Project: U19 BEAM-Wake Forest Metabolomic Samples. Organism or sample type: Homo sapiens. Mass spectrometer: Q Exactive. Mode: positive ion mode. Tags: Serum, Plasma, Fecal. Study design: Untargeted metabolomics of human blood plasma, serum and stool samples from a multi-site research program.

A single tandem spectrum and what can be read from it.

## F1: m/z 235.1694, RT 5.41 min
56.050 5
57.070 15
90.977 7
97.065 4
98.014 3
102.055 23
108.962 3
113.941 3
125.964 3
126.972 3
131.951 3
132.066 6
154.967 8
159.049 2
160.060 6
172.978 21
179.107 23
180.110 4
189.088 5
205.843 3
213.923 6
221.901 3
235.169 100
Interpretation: Tentative composition C15H23O2+.
